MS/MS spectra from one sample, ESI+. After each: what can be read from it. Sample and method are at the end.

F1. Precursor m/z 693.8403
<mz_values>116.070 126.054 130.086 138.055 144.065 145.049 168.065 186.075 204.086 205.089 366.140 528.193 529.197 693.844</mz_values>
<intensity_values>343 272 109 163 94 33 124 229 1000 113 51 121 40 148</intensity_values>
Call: Small ions: 144.065 C6H10NO3+, 116.070 C5H10NO2+. Formula: undetermined. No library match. It comes off at 363 s.

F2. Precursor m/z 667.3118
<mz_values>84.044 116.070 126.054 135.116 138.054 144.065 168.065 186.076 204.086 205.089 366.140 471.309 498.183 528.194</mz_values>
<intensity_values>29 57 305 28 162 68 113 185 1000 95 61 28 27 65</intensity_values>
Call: Best ion formula, uncertain: C33H43N6O9+. The call may need more than this one scan. It comes off at 367 s.
Peaks: 116.070 C5H10NO2+ | 126.054 C6H8NO2+ | 138.054 C7H8NO2+ | 144.065 C6H10NO3+ | 168.065 C8H10NO3+ | 366.140 C15H20N5O6+ | 528.194 C26H30N3O9+
Possible structures for C33H42N6O9 [M+H]+ (probability): NC(=O)CCC(N)C(=O)N1CCCC1C(=O)NC(Cc1ccc(O)cc1)C(=O)N1CCCC1C(=O)NC(Cc1ccc(O)cc1)C(=O)O (in silico) (0.12) | something else (0.88)

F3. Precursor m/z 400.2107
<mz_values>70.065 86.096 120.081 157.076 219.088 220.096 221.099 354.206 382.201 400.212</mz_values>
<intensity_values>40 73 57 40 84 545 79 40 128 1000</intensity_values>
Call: Mass differences fit H2O to 382.201. Small ions: 120.081 C8H10N+, 86.096 C5H12N+, 70.065 C4H8N+. Formula: undetermined. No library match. It comes off at 366 s.

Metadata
Organism: Melophlus (sponge)
Sample: extract: dichloromethane-methanol (1:1); material: frozen sponge tissue; setting: Guam; method: C18 reversed phase, positive ESI, Bruker ImpactII Qq-TOF
Title: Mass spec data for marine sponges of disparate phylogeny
Tags: Marine sponge, Natural products
